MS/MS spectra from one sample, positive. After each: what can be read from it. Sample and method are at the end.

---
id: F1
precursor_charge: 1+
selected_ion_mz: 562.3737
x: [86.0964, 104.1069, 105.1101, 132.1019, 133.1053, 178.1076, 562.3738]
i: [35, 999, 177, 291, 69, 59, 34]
annotation: [null, "C5H14NO+", null, "C6H14NO2+", null, "C7H16NO4+", "C32H52NO7+ precursor"]
Result: Likely LDGCC 22:6, CCC=CCC=CCC=CCC=CCC=CCC=CCCC(=O)OCC(O)COC(OCC[N+](C)(C)C)C(=O)[O-] or a close isomer (C32H51NO7, [M+H]+). Confidence 0.80. It comes off at 17.0 min.
Chance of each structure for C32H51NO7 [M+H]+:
0.80 LDGCC 22:6, CCC=CCC=CCC=CCC=CCC=CCC=CCCC(=O)OCC(O)COC(OCC[N+](C)(C)C)C(=O)[O-]
0.20 other

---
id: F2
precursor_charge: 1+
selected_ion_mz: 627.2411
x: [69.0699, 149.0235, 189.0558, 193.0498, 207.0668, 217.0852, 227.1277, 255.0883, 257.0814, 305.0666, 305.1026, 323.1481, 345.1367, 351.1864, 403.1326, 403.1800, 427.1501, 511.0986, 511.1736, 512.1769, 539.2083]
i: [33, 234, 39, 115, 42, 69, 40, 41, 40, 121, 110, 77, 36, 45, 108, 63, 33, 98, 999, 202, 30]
annotation: [null, "C8H5O3+", null, "C10H9O4+", null, "C13H13O3+", null, null, "C15H13O4+", null, "C16H17O6+", "C17H23O6+", null, null, null, "C15H31O12+", null, null, null, null, null]
Result: Ion C31H40NaO12+, likely [M+Na]+ of C31H40O12; structure open. Likely class: Benzene and substituted derivatives. Confidence 0.77. It comes off at 17.0 min.

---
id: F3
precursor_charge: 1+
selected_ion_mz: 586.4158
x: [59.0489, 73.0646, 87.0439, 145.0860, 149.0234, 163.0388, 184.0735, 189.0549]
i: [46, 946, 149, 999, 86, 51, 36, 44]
annotation: ["C3H7O+", "C4H9O+", "C4H7O2+", "C7H13O3+", "C8H5O3+", "C9H7O3+", null, "C11H9O3+"]
Result: Ion C28H60NO11+, likely [M+NH4]+ of C28H56O11; structure open. Confidence 0.77. It comes off at 17.0 min.

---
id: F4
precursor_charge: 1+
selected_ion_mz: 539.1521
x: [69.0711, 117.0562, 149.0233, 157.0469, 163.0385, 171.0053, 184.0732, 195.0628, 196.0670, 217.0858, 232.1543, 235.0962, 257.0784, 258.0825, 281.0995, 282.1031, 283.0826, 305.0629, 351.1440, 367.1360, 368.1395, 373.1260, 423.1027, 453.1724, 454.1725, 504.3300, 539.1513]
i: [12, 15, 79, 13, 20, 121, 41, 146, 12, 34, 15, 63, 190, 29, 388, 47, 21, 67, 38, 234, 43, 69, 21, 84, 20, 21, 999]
annotation: [null, null, "C8H5O3+", null, "C9H7O3+", null, "C9H12O4+•", "C8H12NaO4+", null, "C13H13O3+", null, "C13H15O4+", "C13H14NaO4+", null, "C12H18NaO6+", null, null, "C13H14NaO7+", "C18H23O7+", null, null, "C18H22NaO7+", null, null, null, null, "C26H28NaO11+ precursor"]
Result: Ion C26H28NaO11+, likely [M+Na]+ of C26H28O11; structure open. Confidence 0.85. It comes off at 17.1 min.
Chance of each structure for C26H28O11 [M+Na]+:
0.10 O=C1OCCOCCOCCOC(=O)c2ccccc2C(=O)OCCOCCOC(=O)c2ccccc21 (in silico)
0.90 other

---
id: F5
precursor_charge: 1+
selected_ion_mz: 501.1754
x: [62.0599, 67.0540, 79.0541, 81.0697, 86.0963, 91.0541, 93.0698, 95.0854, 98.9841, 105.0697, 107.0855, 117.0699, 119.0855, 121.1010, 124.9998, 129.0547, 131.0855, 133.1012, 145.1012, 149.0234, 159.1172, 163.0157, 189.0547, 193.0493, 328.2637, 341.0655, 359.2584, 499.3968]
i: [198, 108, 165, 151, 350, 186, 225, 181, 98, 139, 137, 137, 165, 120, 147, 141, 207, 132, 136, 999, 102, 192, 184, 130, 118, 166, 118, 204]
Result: By mass alone: 159.1172 C12H15+, 145.1012 C11H13+, 133.1012 C10H13+, 131.0855 C10H11+, 129.0547 C6H9O3+, 121.1010 C9H13+, 119.0855 C9H11+, 117.0699 C9H9+, 107.0855 C8H11+, 105.0697 C8H9+, 95.0854 C7H11+, 93.0698 C7H9+, 91.0541 C7H7+, 86.0963 C5H12N+, 81.0697 C6H9+, 79.0541 C6H7+, 67.0540 C5H7+, 62.0599 C2H8NO+. It comes off at 17.1 min.

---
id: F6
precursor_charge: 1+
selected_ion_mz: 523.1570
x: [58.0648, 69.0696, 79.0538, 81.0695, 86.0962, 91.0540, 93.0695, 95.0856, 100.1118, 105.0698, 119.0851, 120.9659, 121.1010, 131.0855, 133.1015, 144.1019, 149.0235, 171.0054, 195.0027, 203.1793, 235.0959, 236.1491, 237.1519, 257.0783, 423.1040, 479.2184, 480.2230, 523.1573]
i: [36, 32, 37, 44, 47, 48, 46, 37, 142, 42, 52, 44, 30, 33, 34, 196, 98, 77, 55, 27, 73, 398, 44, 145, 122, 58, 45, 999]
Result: By mass alone: 144.1019 C7H14NO2+, 133.1015 C10H13+, 131.0855 C10H11+, 121.1010 C9H13+, 119.0851 C9H11+, 105.0698 C8H9+, 100.1118 C6H14N+, 95.0856 C7H11+, 93.0695 C7H9+, 91.0540 C7H7+, 86.0962 C5H12N+, 81.0695 C6H9+, 79.0538 C6H7+, 69.0696 C5H9+, 58.0648 C3H8N+. It comes off at 17.1 min.

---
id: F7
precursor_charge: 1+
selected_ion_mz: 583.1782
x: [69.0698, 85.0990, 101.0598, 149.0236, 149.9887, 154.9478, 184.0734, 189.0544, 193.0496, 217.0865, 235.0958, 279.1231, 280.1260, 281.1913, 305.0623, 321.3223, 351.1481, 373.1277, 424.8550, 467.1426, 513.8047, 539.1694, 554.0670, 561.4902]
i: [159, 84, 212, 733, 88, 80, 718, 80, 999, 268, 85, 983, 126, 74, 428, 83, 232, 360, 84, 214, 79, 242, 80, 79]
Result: By mass alone: 101.0598 C5H9O2+, 69.0698 C5H9+. It comes off at 17.2 min.

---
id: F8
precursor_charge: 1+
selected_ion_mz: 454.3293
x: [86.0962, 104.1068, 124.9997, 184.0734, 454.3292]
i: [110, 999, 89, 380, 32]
annotation: ["C5H12N+", "C5H14NO+", "C2H6O4P+", "C5H15NO4P+", "C22H49NO6P+ precursor"]
Result: Probably LPC O-14:0, C22H48NO6P, as [M+H]+. Confidence 0.80. It comes off at 17.2 min.

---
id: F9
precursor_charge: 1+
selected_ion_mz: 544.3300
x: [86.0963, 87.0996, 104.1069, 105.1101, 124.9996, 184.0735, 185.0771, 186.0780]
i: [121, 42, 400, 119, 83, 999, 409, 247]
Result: Tentatively the lipid LPC 20:5 (C28H48NO7P, [M+H]+). What was isolated is the M+2 isotope of that ion. Confidence 0.63. It comes off at 17.2 min.

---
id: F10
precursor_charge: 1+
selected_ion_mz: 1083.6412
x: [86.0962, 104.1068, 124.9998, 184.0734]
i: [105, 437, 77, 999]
annotation: ["C5H12N+", "C5H14NO+", "C2H6O4P+", "C5H15NO4P+"]
Result: Tentative composition C56H97N2O14P2+. Confidence 0.77. It comes off at 17.2 min.

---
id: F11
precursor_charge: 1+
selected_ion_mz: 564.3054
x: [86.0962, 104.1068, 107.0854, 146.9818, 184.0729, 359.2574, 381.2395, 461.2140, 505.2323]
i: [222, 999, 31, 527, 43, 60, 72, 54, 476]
annotation: ["C5H12N+", "C5H14NO+", null, "C2H5NaO4P+", null, "C23H35O3+", null, null, "C25H39NaO7P+"]
Result: Tentatively the lipid LPC 20:5 (C28H48NO7P, [M+Na]+). Confidence 0.66. It comes off at 17.2 min.

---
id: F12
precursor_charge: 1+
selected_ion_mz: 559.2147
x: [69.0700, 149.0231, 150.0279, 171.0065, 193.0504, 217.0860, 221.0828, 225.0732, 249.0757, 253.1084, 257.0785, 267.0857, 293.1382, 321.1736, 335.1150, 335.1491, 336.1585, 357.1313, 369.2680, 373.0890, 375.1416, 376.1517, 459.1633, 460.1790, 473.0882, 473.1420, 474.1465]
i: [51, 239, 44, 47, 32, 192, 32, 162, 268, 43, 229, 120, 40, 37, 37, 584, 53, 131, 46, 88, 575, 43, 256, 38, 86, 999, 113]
annotation: ["C5H9+", "C8H5O3+", null, null, null, "C13H13O3+", null, "C9H14NaO5+", "C13H13O5+", null, "C13H14NaO4+", "C13H15O6+", "C16H21O5+", null, null, "C18H23O6+", null, "C18H22NaO6+", null, "C17H18NaO8+", "C18H24NaO7+", null, null, null, null, "C22H26NaO10+", null]
Result: Ion C27H36NaO11+, likely [M+Na]+ of C27H36O11; structure open. Confidence 0.86. It comes off at 17.3 min.

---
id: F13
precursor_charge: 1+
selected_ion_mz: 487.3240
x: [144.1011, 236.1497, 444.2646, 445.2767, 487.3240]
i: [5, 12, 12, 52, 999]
annotation: [null, null, null, "C21H42NaO8+", "C24H48NaO8+ precursor"]
Result: Tentative composition C24H48NaO8+. Confidence 0.52. It comes off at 17.3 min.
Chance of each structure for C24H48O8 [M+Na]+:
0.10 CCCCCCCCCCCC(=O)OCCOCCOCCOCCOCCOCCO
0.90 other

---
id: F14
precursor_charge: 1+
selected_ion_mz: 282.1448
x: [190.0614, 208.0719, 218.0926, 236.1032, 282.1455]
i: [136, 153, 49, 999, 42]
annotation: ["C11H10O3+•", "C9H10N3O3+", "C11H12N3O2+", "C11H14N3O3+", "C13H20N3O4+ precursor"]
Result: Tentatively CCOC(=O)C(=CNc1cc(C)nn1C)C(=O)OCC (C13H19N3O4, [M+H]+). Confidence 0.52. It comes off at 17.3 min.
Chance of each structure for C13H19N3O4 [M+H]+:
0.52 CCOC(=O)C(=CNc1cc(C)nn1C)C(=O)OCC
0.06 CCOC(=O)C(=CNc1ccnn1CC)C(=O)OCC
0.05 CCOC(=O)Nc1cc(NC(=O)OCC)c(C)nc1C
0.37 other

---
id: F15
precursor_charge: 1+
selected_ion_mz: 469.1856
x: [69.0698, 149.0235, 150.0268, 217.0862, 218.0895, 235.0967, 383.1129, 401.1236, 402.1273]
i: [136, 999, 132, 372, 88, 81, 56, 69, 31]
annotation: ["C5H9+", "C8H5O3+", null, "C13H13O3+", null, "C13H15O4+", "C21H19O7+", "C21H21O8+", null]
Result: Tentative composition C26H29O8+. Confidence 0.58. It comes off at 17.4 min.

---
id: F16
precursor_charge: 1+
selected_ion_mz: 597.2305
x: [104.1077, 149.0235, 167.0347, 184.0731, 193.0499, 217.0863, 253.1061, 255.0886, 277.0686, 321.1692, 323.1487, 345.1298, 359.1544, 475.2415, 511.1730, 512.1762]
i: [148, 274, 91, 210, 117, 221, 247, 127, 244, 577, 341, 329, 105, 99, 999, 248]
annotation: [null, "C8H5O3+", "C8H7O4+", "C9H12O4+•", "C10H9O4+", "C13H13O3+", "C13H17O5+", null, "C12H14NaO6+", "C18H25O5+", "C17H23O6+", "C17H22NaO6+", "C13H27O11+", null, null, null]
Result: Ion C30H38NaO11+, likely [M+Na]+ of C30H38O11; structure open. This ion alone may not settle the call. Confidence 0.88. It comes off at 17.4 min.

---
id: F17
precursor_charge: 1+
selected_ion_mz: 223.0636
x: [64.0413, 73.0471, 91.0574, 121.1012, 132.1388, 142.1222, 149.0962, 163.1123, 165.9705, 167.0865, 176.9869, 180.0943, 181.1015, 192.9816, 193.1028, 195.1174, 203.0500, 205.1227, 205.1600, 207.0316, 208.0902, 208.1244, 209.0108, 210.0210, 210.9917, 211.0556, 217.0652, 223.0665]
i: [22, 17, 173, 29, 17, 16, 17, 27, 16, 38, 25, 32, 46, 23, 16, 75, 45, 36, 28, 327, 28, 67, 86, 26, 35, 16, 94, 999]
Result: Unassigned. It comes off at 17.4 min.

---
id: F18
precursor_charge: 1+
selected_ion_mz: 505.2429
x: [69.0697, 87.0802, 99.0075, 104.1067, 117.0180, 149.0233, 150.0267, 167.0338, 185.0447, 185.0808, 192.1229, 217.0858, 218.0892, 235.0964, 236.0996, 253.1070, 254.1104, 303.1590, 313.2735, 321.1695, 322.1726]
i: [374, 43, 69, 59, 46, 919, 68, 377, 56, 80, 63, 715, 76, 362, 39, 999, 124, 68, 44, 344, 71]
annotation: ["C5H9+", "C5H11O+", "C4H3O3+", null, "C4H5O4+", "C8H5O3+", null, "C8H7O4+", "C8H9O5+", "C9H13O4+", null, "C13H13O3+", null, "C13H15O4+", null, "C13H17O5+", null, "C18H23O4+", null, "C18H25O5+", null]
Result: Tentative composition C27H37O9+. Confidence 0.64. It comes off at 17.5 min.

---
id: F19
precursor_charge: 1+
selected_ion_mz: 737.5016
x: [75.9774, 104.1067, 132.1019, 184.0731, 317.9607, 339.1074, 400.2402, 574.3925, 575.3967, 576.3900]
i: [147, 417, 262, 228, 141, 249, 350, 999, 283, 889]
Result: Tentative composition C36H74NaO13+. This ion alone may not settle the call. It comes off at 17.6 min.

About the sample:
Source given for the study: environmental samples
Instrument: Q Exactive
Preparation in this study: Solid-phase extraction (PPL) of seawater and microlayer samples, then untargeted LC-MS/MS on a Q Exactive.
Setting: seaspray mesocosm
Material: total organic matter
Extract: solid-phase extraction (PPL)
Study: Environmental MEtabolomics from SEASCAPE Ocean Seaspray Mesocosm Experiment 2019
